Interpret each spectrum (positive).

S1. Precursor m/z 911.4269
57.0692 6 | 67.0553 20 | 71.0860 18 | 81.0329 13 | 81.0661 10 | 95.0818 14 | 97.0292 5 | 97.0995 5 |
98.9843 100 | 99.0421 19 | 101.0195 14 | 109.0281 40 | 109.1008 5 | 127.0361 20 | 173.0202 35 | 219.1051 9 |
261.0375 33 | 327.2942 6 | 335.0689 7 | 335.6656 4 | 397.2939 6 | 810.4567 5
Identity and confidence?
By mass alone: 97.0995 C7H13+, 71.0860 C5H11+, 67.0553 C5H7+, 57.0692 C4H9+. No confident formula. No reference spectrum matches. It comes off at 25.2 min.

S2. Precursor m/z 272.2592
57.0707 2 | 58.0649 25 C3H8N+ | 67.0564 4 | 71.0832 5 | 97.0629 10 C6H9O+ | 104.0693 74 C4H10NO2+ | 122.0618 6 | 175.1201 2 |
193.0955 14 | 239.1113 17 | 272.2569 100 C16H34NO2+ precursor
Identity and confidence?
[M+H]+ of C16H33NO2; probably 2-(Dodecyldimethylammonio)acetate, CCCCCCCCCCCC[N+](C)(C)CC(=O)[O-] or a near isomer. Class: Carboxylic acids and derivatives. (p = 0.79). It comes off at 25.3 min.
Ranked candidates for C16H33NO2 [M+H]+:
0.79 2-(Dodecyldimethylammonio)acetate, CCCCCCCCCCCC[N+](C)(C)CC(=O)[O-]
0.21 other

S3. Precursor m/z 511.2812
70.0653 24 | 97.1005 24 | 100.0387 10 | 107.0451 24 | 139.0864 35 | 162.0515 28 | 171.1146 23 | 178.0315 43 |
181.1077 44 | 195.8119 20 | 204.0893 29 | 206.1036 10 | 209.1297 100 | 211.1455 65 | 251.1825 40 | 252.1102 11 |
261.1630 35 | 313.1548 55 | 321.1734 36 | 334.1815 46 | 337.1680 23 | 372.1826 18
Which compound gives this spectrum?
By mass alone: 97.1005 C7H13+, 70.0653 C4H8N+. Possible markers: 70.0653 (proline immonium). No confident formula. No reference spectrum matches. It comes off at 25.1 min.

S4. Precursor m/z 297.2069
67.0522 23 C5H7+ | 71.0838 34 C5H11+ | 79.0537 11 C6H7+ | 81.0703 100 C6H9+ | 85.1013 9 C6H13+ | 97.0282 6 C5H5O2+ | 110.0946 9 | 111.0408 15 |
121.0610 15 | 121.1013 33 C9H13+ | 123.1181 14 C9H15+ | 135.0731 12 | 137.1287 14 | 149.0938 19 | 163.1050 13 | 165.1306 31 |
195.1198 4 | 215.1743 21 | 233.1927 56 | 237.1457 8 C14H21O3+ | 279.1926 6 C17H27O3+ | 283.6871 5
Which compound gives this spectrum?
C17H29O4+; most likely C17H28O4 as [M+H]+. No structure assigned. (p = 0.71). It comes off at 25.2 min.

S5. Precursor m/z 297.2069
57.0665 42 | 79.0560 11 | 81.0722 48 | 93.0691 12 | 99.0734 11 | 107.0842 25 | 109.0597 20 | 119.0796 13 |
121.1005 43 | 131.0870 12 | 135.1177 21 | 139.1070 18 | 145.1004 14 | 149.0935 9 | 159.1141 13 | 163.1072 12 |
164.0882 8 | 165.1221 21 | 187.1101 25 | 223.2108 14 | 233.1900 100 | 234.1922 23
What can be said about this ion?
Best ion formula, uncertain: C17H29O4+. Much of the strong signal is not assigned to this ion. It comes off at 25.3 min.

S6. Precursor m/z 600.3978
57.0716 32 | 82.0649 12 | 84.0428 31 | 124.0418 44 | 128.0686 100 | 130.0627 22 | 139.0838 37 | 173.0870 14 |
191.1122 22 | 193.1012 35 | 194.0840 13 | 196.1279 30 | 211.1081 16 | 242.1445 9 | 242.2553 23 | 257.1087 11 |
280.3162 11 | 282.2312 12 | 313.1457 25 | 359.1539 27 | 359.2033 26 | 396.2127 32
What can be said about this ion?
By mass alone: 57.0716 C4H9+. No confident formula. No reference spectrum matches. It comes off at 25.3 min.

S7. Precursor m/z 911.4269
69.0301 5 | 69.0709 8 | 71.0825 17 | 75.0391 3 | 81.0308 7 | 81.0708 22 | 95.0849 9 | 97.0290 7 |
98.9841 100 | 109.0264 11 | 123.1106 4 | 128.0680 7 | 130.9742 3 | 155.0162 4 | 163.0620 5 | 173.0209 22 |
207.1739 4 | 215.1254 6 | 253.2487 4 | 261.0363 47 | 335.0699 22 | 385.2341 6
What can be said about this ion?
By mass alone: 81.0708 C6H9+, 69.0709 C5H9+. No confident formula. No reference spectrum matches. It comes off at 25.2 min.

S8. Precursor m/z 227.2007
55.0168 41 C3H3O+ | 55.0538 100 C4H7+ | 55.0840 14 | 57.0881 40 | 71.0503 43 C4H7O+ | 79.0529 35 C6H7+ | 81.0719 33 | 93.0713 40 C7H9+ |
95.0848 33 C7H11+ | 107.0869 53 C8H11+ | 117.0656 24 | 135.0756 37 | 135.1054 32 | 149.1265 9 | 209.2027 48 | 217.8213 10
What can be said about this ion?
C14H27O2+; most likely C14H26O2 as [M+H]+. No structure assigned. (p = 0.80). It comes off at 25.2 min.

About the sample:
Sample origin: Streptomyces sp.
MS platform: 6530A Q-TOF LC/MS
Preparation in this study: Bacterial extracts at 300 ng/uL, 2 uL injection, reverse phase C18 LC, positive electrospray ionization on an Agilent 6530A Q-TOF.
Strain: KL111A
Latitude and longitude as deposited: 18.06 N, 89.48 W
Data set: Mexican Actinobacterial Isolates
Keywords: Streptomyces, Nocardia, Natural products
